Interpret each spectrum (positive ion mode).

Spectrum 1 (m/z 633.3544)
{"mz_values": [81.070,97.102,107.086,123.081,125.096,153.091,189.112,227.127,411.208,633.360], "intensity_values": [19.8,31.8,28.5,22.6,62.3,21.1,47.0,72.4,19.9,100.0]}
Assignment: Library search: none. Formula: undetermined. By mass alone: 107.086 C8H11+, 97.102 C7H13+, 81.070 C6H9+. Retention time: 261 s.

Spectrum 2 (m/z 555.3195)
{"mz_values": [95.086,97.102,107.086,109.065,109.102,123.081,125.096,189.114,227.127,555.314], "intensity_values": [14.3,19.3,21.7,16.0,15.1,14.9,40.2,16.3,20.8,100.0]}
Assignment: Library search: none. Formula: undetermined. By mass alone: 109.102 C8H13+, 109.065 C7H9O+, 107.086 C8H11+, 97.102 C7H13+, 95.086 C7H11+. Retention time: 272 s.

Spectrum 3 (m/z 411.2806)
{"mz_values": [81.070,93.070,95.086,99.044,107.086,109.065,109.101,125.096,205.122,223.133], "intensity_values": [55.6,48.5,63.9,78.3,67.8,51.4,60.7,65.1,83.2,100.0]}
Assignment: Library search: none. Formula: undetermined. By mass alone: 109.101 C8H13+, 109.065 C7H9O+, 107.086 C8H11+, 99.044 C5H7O2+, 95.086 C7H11+, 93.070 C7H9+, 81.070 C6H9+. Retention time: 274 s.

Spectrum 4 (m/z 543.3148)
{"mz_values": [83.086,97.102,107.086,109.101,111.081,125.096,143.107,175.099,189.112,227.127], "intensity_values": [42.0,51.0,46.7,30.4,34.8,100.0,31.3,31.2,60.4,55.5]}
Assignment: Tentative composition C28H47O10+. Estimated probability 0.88. Retention time: 280 s.
Assigned peaks: 227.127 C12H19O4+ | 189.112 C9H17O4+ | 143.107 C8H15O2+ | 111.081 C7H11O+ | 109.101 C8H13+ | 107.086 C8H11+ | 97.102 C7H13+ | 83.086 C6H11+

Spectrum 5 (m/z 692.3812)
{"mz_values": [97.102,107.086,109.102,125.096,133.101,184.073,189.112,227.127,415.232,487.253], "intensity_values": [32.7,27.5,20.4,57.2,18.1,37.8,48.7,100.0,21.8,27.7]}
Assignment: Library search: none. Formula: undetermined. By mass alone: 133.101 C10H13+, 109.102 C8H13+, 107.086 C8H11+, 97.102 C7H13+. Retention time: 283 s.

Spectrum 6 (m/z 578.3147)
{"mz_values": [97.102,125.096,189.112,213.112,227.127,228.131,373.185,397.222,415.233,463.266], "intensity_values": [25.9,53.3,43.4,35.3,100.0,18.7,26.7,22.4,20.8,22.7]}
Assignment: Tentative composition C27H48NO12+. Retention time: 266 s.
Assigned peaks: 415.233 C21H35O8+ | 397.222 C21H33O7+ | 373.185 C18H29O8+ | 227.127 C12H19O4+ | 213.112 C11H17O4+ | 189.112 C9H17O4+ | 97.102 C7H13+

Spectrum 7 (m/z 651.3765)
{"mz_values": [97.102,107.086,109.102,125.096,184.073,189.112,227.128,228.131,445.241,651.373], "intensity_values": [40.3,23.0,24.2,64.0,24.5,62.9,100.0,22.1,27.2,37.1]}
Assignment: Tentative composition C31H56NO13+. The selected precursor is its M+1 isotope peak. Estimated probability 0.64. Retention time: 282 s.

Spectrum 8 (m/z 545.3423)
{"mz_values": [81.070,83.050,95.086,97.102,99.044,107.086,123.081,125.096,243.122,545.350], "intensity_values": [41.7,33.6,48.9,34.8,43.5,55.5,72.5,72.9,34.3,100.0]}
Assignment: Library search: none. Candidate ion formulas, none certain: C27H49N2O9+ (95% of fragment height). By mass alone: 107.086 C8H11+, 99.044 C5H7O2+, 97.102 C7H13+, 95.086 C7H11+, 83.050 C5H7O+, 81.070 C6H9+. Retention time: 274 s.

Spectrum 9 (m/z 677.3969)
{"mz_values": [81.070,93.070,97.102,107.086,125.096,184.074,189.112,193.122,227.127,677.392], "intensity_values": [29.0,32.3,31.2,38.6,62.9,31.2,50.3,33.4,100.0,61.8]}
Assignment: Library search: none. Candidate ion formulas, none certain: C41H58O6P+ (96% of fragment height); C30H61O16+ (96% of fragment height). By mass alone: 107.086 C8H11+, 97.102 C7H13+, 93.070 C7H9+, 81.070 C6H9+. Retention time: 279 s.

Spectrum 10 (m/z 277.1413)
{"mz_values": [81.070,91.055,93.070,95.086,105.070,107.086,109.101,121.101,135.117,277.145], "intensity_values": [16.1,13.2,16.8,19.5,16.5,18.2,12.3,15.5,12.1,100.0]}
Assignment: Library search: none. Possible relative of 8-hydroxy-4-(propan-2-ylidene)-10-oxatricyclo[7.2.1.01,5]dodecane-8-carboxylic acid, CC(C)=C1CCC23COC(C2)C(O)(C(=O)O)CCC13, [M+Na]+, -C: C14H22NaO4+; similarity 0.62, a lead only. Formula: undetermined. By mass alone: 135.117 C10H15+, 109.101 C8H13+, 107.086 C8H11+, 105.070 C8H9+, 95.086 C7H11+, 93.070 C7H9+, 91.055 C7H7+, 81.070 C6H9+. Commonly read as 91.055 (benzyl or tropylium), though other structures fit. Retention time: 282 s.

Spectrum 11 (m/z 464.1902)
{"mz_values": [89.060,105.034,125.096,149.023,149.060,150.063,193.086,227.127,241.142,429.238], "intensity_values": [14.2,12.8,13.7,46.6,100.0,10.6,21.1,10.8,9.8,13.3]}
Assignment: Ion C23H30NO9+, likely [M+NH4]+ of C23H26O9; structure open. Estimated probability 0.77. Retention time: 259 s.
Assigned peaks: 227.127 C12H19O4+ | 193.086 C11H13O3+ | 149.060 C9H9O2+ | 149.023 C8H5O3+ | 105.034 C7H5O+ | 89.060 C4H9O2+

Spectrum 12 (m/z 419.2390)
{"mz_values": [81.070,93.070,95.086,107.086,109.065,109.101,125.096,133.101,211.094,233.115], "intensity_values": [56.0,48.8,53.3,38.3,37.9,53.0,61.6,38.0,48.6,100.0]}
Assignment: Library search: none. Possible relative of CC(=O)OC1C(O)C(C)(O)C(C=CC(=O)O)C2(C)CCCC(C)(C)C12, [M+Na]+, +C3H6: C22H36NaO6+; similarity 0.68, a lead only. Formula: undetermined. By mass alone: 133.101 C10H13+, 109.101 C8H13+, 109.065 C7H9O+, 107.086 C8H11+, 95.086 C7H11+, 93.070 C7H9+, 81.070 C6H9+. Retention time: 261 s.

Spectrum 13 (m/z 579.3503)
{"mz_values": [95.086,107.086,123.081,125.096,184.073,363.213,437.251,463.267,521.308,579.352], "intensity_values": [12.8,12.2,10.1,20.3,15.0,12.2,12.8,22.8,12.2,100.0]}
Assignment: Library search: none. Candidate ion formulas, none certain: C30H52NaO9+ (96% of fragment height). If right, neutral C30H52O9, [M+Na]+. Assuming C30H52NaO9+: peaks explained: 521.308 C27H46NaO8+, 463.267 C24H40NaO7+, 437.251 C22H38NaO7+, 363.213 C19H32NaO5+, 107.086 C8H11+, 95.086 C7H11+. Retention time: 260 s.

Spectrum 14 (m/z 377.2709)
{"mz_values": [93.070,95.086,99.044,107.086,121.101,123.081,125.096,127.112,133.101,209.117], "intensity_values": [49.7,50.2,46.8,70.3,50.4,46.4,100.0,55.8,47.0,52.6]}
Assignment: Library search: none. Candidate ion formulas, none certain: C20H41O4S+ (95% of fragment height). If right, neutral C20H40O4S, [M+H]+. Assuming C20H41O4S+: assigned ions: 133.101 C10H13+, 127.112 C8H15O+, 107.086 C8H11+, 99.044 C5H7O2+, 95.086 C7H11+, 93.070 C7H9+. Retention time: 253 s.

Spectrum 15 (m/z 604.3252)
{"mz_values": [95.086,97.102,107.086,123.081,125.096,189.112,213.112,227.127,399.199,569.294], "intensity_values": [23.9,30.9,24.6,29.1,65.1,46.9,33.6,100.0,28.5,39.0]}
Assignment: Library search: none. Candidate ion formulas, none certain: C36H46NO7+ (89% of fragment height). By mass alone: 107.086 C8H11+, 97.102 C7H13+, 95.086 C7H11+. Retention time: 280 s.

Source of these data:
Species: Homo sapiens
Mass spectrometer: Q Exactive
Preparation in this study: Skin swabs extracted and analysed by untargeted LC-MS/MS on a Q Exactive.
Sample: material: skin swab
Study: MS Person Group 2
Repository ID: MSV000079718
